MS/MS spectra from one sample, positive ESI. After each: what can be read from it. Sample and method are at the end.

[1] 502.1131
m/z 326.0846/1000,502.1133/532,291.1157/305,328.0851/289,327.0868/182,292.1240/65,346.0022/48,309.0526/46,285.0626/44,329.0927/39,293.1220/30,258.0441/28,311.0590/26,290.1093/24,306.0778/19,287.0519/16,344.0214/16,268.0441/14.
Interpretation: Tentatively Cc1n2c(c[n+]1C1OC(C(=O)[O-])C(O)C(O)C1O)CN=C(c1ccccc1F)c1cc(Cl)ccc1-2 (C24H21ClFN3O6, [M+H]+). Class: Benzodiazepines. Estimated probability 0.67. Retention 6.7 min.
Peak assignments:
- 326.0846 = C18H14ClFN3+
- 346.0022 = C15H6ClFN3O4+
- 502.1133 = C24H22ClFN3O6+ precursor
Chance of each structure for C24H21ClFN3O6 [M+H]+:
- 0.67 Cc1n2c(c[n+]1C1OC(C(=O)[O-])C(O)C(O)C1O)CN=C(c1ccccc1F)c1cc(Cl)ccc1-2
- 0.33 something else

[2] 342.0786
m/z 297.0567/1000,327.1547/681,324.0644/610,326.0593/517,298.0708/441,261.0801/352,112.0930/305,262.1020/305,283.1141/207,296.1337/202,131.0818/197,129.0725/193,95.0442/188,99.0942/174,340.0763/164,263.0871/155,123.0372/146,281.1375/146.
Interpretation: C18H14ClFN3O+; most likely C18H13ClFN3O as [M+H]+. No structure assigned. Retention 6.7 min.

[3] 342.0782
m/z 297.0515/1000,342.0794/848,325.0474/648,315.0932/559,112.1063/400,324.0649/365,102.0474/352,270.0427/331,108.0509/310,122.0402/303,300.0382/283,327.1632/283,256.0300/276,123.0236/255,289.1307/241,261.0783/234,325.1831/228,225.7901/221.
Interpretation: Ion formula probably C18H14ClFN3O+. Some main peaks are unassigned, so the spectrum may be mixed. Retention 6.7 min.

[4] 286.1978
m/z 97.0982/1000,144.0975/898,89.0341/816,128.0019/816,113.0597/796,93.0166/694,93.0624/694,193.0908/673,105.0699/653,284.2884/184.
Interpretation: No formula scored well. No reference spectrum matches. Retention 6.7 min.

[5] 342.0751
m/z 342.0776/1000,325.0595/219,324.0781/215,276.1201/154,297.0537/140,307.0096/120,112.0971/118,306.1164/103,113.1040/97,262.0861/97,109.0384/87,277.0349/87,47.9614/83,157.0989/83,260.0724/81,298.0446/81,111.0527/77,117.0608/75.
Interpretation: Ion formula probably C18H14ClFN3O+. A better scan would help confirm this. Some main peaks are unassigned, so the spectrum may be mixed. Retention 6.8 min.

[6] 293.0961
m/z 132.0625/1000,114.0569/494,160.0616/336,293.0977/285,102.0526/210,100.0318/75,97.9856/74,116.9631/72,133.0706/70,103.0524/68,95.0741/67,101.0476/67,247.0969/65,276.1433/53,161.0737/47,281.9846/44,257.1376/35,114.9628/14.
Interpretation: Composition C10H17N2O8+; not identified further. A better scan would help confirm this. Retention 6.9 min.

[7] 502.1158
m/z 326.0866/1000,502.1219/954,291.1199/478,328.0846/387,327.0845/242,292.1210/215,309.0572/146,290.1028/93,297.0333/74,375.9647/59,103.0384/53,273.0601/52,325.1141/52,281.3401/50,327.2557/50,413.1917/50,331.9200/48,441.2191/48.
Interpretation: Losses from the precursor: C6H8O6 to 326.0866. Candidate ion formulas, none certain: C20H24NO14+, score 0.53. If C20H24NO14+: main product ions: 328.0846 C10H18NO11+, 327.0845 C18H15O6+, 326.0866 C14H16NO8+, 309.0572 C14H13O8+, 291.1199 C16H19O5+, 290.1028 C15H16NO5+, 273.0601 C11H13O8+, 103.0384 C4H7O3+. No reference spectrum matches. Retention 6.9 min.

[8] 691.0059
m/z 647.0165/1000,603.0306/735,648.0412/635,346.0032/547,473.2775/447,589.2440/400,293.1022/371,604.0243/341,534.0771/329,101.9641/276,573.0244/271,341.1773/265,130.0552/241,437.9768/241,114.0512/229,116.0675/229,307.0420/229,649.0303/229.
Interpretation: Losses from the precursor: CO2 to 647.0165. No formula scored well. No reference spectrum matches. Retention 6.9 min.

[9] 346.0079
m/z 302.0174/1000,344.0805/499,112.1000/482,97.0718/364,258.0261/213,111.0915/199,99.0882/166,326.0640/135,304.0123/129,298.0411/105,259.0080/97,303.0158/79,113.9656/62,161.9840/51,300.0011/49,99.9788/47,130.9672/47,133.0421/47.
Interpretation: Losses from the precursor: CO2 to 302.0174. Fragments with one fitting formula: 111.0915 C6H11N2+. No formula scored well. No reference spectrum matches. Retention 7.0 min.

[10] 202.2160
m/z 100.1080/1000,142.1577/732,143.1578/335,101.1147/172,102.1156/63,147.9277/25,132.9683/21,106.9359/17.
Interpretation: Ion formula probably C12H28NO+. A better scan would help confirm this. Some main peaks are unassigned, so the spectrum may be mixed. Retention 7.0 min.

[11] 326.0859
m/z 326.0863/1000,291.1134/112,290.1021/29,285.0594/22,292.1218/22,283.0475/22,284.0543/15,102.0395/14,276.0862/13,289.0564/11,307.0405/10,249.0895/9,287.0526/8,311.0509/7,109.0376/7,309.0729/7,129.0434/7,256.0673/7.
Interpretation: [M+H]+ of C18H13ClFN3; a weak lead is Midazolam, Cc1ncc2n1-c1ccc(Cl)cc1C(c1ccccc1F)=NC2 or something close to it. A better scan would help confirm this. Estimated probability 0.65. Retention 7.0 min.
Peak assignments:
- 129.0434 = C8H5N2+
- 285.0594 = C16H11ClFN2+ loss of C2H3N
- 291.1134 = C18H14FN3+•
- 326.0863 = C18H14ClFN3+ precursor
Chance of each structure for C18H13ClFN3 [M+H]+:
- 0.38 Midazolam, Cc1ncc2n1-c1ccc(Cl)cc1C(c1ccccc1F)=NC2
- 0.62 something else

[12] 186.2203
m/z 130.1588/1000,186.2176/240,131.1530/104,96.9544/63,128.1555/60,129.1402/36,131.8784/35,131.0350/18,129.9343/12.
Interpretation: Composition C12H28N+; not identified further. Class: Organonitrogen compounds. A better scan would help confirm this. Estimated probability 0.96. Retention 7.3 min.
Peak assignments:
- 130.1588 = C8H20N+ loss of C4H8

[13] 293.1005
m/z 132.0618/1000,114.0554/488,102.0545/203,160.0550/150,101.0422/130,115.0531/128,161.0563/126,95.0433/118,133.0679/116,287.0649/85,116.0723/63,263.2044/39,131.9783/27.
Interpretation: Fragments with one fitting formula: 114.0554 C5H8NO2+, 102.0545 C4H8NO2+. No formula scored well. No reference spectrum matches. Retention 7.4 min.

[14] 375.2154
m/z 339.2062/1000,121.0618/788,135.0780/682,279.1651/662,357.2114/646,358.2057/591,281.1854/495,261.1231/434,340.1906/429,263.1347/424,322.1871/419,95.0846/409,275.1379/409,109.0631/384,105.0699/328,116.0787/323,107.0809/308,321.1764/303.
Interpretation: Fragments with one fitting formula: 105.0699 C8H9+, 95.0846 C7H11+. No formula scored well. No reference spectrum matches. Retention 7.7 min.

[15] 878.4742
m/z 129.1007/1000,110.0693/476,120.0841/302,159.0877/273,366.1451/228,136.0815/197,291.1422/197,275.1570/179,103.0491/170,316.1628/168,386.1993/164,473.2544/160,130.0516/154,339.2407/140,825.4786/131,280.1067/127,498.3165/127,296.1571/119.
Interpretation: Fragments with one fitting formula: 103.0491 C3H7N2O2+. No formula scored well. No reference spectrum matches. Retention 7.7 min.

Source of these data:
Source: Homo sapiens
Acquired on: micrOTOF-Q II
Study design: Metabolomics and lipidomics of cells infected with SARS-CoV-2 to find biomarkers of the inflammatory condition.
This injection: method: HPLC-MS, micrOTOF-Q II
Data set: Study on the metabolomics and lipidomics approach of cells infected by SARS-CoV-2 virus (Brazil)
Keywords: mass spectrometry, metabolomics, lipidomics, SARS-CoV-2
MassIVE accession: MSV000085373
